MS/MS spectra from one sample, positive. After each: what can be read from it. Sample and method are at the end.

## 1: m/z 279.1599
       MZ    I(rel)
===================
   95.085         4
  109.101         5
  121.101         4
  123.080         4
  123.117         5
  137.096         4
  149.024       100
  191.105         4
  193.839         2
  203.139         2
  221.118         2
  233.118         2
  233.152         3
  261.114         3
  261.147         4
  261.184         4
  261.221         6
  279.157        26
C16H23O4+; most likely C16H22O4 as [M+H]+. No structure assigned. Class: Benzene and substituted derivatives. (p = 0.96). Elutes at 544 s.
Fragment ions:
- 279.157 = precursor
- 149.024 = C8H5O3+
- 137.096 = C9H13O+
- 123.117 = C9H15+
- 109.101 = C8H13+
- 95.085 = C7H11+
Structure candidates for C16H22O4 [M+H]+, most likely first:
- Dibutyl phthalate, CCCCOC(=O)c1ccccc1C(=O)OCCCC, p=0.30
- Diisobutyl phthalate, CC(C)COC(=O)c1ccccc1C(=O)OCC(C)C, p=0.07
- MEHP, CCCCC(CC)COC(=O)c1ccccc1C(=O)O, p=0.05
- not listed, p=0.58

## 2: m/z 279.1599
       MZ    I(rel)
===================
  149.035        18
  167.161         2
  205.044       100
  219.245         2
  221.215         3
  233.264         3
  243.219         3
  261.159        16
The ion is C16H23O4+. This scan alone may not settle the call. Some main peaks are unassigned, so the spectrum may be mixed. Elutes at 545 s.

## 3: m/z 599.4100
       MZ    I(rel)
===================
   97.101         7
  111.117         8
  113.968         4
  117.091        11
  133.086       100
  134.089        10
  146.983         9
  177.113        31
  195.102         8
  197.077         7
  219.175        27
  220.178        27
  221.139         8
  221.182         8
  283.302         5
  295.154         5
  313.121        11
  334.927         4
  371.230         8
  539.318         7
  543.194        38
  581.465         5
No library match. No formula scored well. Low-mass fragments fit 133.086 C6H13O3+, 117.091 C6H13O2+, 111.117 C8H15+, 97.101 C7H13+. Elutes at 553 s.

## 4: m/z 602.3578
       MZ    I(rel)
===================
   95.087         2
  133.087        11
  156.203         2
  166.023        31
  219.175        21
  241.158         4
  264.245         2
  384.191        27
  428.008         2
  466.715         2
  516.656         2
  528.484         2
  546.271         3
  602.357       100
[M+Na]+ of C34H49N3O5, probably Cn1c(=O)n(Cc2cc(C(C)(C)C)c(O)c(C(C)(C)C)c2)c(=O)n(Cc2cc(C(C)(C)C)c(O)c(C(C)(C)C)c2)c1=O. Class: Benzene and substituted derivatives. (p = 0.76). Elutes at 554 s.
Fragment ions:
- 602.357 = precursor
- 384.191 = C19H27N3NaO4+
- 264.245 = C16H30N3+
- 241.158 = C15H22NaO+
- 219.175 = C15H23O+ (piece *Cc1cc(C(C)(C)C)c(O)c(C(C)(C)C)c1)
- 166.023 = C4H5N3NaO3+
- 95.087 = C7H11+
Structure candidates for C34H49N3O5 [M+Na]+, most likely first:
- Cn1c(=O)n(Cc2cc(C(C)(C)C)c(O)c(C(C)(C)C)c2)c(=O)n(Cc2cc(C(C)(C)C)c(O)c(C(C)(C)C)c2)c1=O, p=0.76
- not listed, p=0.24

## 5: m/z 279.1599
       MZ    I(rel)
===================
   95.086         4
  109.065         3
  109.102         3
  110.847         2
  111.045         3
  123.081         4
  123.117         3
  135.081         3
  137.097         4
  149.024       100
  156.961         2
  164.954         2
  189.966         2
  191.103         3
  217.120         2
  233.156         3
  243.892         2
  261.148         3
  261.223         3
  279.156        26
Tentatively Dibutyl phthalate, CCCCOC(=O)c1ccccc1C(=O)OCCCC or a related isomer (C16H22O4, [M+H]+). Class: Benzene and substituted derivatives. (p = 0.50). Elutes at 557 s.
Fragment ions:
- 149.024 = C8H5O3+
- 137.097 = C9H13O+
- 123.081 = C8H11O+
- 95.086 = C7H11+
Structure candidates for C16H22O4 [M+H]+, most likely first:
- Dibutyl phthalate, CCCCOC(=O)c1ccccc1C(=O)OCCCC, p=0.50
- Diisobutyl phthalate, CC(C)COC(=O)c1ccccc1C(=O)OCC(C)C, p=0.07
- MEHP, CCCCC(CC)COC(=O)c1ccccc1C(=O)O, p=0.05
- not listed, p=0.38

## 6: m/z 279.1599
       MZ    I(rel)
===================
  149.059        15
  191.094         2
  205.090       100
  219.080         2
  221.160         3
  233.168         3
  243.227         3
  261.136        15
The ion is C16H23O4+. This scan alone may not settle the call. Some main peaks are unassigned, so the spectrum may be mixed. Elutes at 558 s.

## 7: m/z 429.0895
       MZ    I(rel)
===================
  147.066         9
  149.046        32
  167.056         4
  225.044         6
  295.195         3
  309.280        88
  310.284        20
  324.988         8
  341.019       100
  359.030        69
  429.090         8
Reads as siloxane background ion. (p = 0.95). Elutes at 560 s.

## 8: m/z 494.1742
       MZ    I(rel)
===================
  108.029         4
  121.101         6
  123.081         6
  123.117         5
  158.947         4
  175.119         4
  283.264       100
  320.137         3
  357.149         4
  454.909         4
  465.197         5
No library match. No formula scored well. Low-mass fragments fit 123.081 C8H11O+, 121.101 C9H13+. Elutes at 561 s.

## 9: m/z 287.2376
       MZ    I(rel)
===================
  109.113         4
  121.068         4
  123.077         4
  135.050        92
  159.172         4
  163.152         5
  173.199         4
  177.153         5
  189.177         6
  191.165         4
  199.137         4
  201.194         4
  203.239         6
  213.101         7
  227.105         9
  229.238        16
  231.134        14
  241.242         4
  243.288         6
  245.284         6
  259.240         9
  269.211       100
The ion is C20H31O+. This scan alone may not settle the call. Elutes at 563 s.

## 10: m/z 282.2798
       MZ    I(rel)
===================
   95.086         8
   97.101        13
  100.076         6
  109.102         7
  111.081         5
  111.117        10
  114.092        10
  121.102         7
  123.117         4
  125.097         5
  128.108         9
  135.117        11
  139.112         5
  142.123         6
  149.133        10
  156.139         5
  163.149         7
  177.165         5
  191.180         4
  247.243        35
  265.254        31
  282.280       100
Tentatively the lipid FA 18:1 amide (C18H35NO, [M+H]+). (p = 0.53). Elutes at 566 s.
Fragment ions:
- 282.280 = precursor
- 265.254 = C18H33O+ loss of NH3
- 247.243 = C18H31+ loss of H2O + NH3
- 156.139 = C9H18NO+
- 149.133 = C11H17+
- 142.123 = C8H16NO+
- 139.112 = C9H15O+
- 135.117 = C10H15+
- 128.108 = C7H14NO+
- 125.097 = C8H13O+
- 123.117 = C9H15+
- 121.102 = C9H13+
- 114.092 = C6H12NO+
- 111.117 = C8H15+
- 111.081 = C7H11O+
- 109.102 = C8H13+
- 100.076 = C5H10NO+
- 97.101 = C7H13+
- 95.086 = C7H11+

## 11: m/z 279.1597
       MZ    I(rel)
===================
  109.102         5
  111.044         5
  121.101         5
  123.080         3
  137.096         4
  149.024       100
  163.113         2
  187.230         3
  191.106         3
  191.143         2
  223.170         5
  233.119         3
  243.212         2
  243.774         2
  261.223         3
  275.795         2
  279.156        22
C16H23O4+; most likely C16H22O4 as [M+H]+. No structure assigned. Class: Benzene and substituted derivatives. (p = 0.95). Elutes at 574 s.
Fragment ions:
- 223.170 = C14H23O2+ loss of C2O2
- 149.024 = C8H5O3+
- 137.096 = C9H13O+
- 121.101 = C9H13+
- 111.044 = C6H7O2+
- 109.102 = C8H13+
Structure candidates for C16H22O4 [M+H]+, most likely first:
- Dibutyl phthalate, CCCCOC(=O)c1ccccc1C(=O)OCCCC, p=0.30
- Diisobutyl phthalate, CC(C)COC(=O)c1ccccc1C(=O)OCC(C)C, p=0.07
- MEHP, CCCCC(CC)COC(=O)c1ccccc1C(=O)O, p=0.05
- not listed, p=0.58

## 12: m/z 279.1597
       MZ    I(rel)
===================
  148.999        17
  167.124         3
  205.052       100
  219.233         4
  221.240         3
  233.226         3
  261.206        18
Ion formula probably C16H23O4+. Some main peaks are unassigned, so the spectrum may be mixed. Elutes at 574 s.

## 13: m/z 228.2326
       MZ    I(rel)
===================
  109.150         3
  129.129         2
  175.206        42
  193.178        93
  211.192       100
Ion formula probably C14H30NO+. This scan alone may not settle the call. Elutes at 575 s.

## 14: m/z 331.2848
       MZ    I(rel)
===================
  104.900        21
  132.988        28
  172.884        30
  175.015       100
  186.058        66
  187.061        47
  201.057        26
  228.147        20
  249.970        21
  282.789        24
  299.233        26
Ion formula probably C19H39O4+. This scan alone may not settle the call. Elutes at 575 s.

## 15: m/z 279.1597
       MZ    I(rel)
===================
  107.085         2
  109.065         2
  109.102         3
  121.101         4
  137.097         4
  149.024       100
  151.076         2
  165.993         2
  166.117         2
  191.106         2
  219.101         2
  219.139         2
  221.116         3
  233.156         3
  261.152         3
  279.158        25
C16H23O4+; most likely C16H22O4 as [M+H]+. No structure assigned. Class: Benzene and substituted derivatives. (p = 0.95). Elutes at 584 s.
Fragment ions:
- 279.158 = precursor
- 149.024 = C8H5O3+
Structure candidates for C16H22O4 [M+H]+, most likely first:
- Dibutyl phthalate, CCCCOC(=O)c1ccccc1C(=O)OCCCC, p=0.30
- Diisobutyl phthalate, CC(C)COC(=O)c1ccccc1C(=O)OCC(C)C, p=0.07
- MEHP, CCCCC(CC)COC(=O)c1ccccc1C(=O)O, p=0.05
- not listed, p=0.58

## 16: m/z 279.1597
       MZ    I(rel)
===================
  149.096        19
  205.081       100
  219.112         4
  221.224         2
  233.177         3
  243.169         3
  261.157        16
Ion formula probably C16H23O4+. Some main peaks are unassigned, so the spectrum may be mixed. Elutes at 585 s.

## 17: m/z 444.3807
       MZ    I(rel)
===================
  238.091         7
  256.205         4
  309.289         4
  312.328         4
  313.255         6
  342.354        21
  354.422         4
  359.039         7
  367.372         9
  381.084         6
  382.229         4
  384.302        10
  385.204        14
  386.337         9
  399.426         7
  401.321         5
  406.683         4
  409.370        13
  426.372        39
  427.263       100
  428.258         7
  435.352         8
Ion formula probably C24H50N3O4+. This scan alone may not settle the call. Elutes at 588 s.

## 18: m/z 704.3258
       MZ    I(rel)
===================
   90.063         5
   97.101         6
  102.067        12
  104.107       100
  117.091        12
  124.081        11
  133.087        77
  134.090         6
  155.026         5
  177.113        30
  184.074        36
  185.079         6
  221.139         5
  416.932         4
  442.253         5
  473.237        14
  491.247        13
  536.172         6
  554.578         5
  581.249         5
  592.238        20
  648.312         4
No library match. No formula scored well. Low-mass fragments fit 133.087 C6H13O3+, 117.091 C6H13O2+, 104.107 C5H14NO+, 97.101 C7H13+. Elutes at 594 s.

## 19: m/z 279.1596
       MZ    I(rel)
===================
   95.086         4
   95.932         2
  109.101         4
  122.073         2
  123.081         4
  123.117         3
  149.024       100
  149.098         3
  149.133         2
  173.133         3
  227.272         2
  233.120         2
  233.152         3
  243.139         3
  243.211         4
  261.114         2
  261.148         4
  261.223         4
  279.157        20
C16H23O4+; most likely C16H22O4 as [M+H]+. No structure assigned. Class: Benzene and substituted derivatives. (p = 0.95). Elutes at 597 s.
Fragment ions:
- 279.157 = precursor
- 149.024 = C8H5O3+
- 109.101 = C8H13+
Structure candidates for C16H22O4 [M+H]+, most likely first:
- Dibutyl phthalate, CCCCOC(=O)c1ccccc1C(=O)OCCCC, p=0.30
- Diisobutyl phthalate, CC(C)COC(=O)c1ccccc1C(=O)OCC(C)C, p=0.07
- MEHP, CCCCC(CC)COC(=O)c1ccccc1C(=O)O, p=0.05
- not listed, p=0.58

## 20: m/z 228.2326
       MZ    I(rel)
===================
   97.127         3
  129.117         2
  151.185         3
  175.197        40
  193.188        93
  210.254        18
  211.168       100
Ion formula probably C14H30NO+. This scan alone may not settle the call. Some main peaks are unassigned, so the spectrum may be mixed. Elutes at 606 s.

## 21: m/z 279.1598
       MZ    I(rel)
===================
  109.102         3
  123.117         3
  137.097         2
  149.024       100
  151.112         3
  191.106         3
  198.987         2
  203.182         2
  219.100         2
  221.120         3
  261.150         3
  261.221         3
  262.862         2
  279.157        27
Tentatively Dibutyl phthalate, CCCCOC(=O)c1ccccc1C(=O)OCCCC or a related isomer (C16H22O4, [M+H]+). Class: Benzene and substituted derivatives. (p = 0.51). Elutes at 608 s.
Fragment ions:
- 279.157 = precursor
- 149.024 = C8H5O3+
Structure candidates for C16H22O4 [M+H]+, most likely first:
- Dibutyl phthalate, CCCCOC(=O)c1ccccc1C(=O)OCCCC, p=0.51
- Diisobutyl phthalate, CC(C)COC(=O)c1ccccc1C(=O)OCC(C)C, p=0.07
- MEHP, CCCCC(CC)COC(=O)c1ccccc1C(=O)O, p=0.05
- not listed, p=0.37

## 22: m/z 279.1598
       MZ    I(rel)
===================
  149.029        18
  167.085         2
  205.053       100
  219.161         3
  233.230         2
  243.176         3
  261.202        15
The ion is C16H23O4+. This scan alone may not settle the call. Some main peaks are unassigned, so the spectrum may be mixed. Elutes at 608 s.

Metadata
MS platform: LTQ Velos ETD
Run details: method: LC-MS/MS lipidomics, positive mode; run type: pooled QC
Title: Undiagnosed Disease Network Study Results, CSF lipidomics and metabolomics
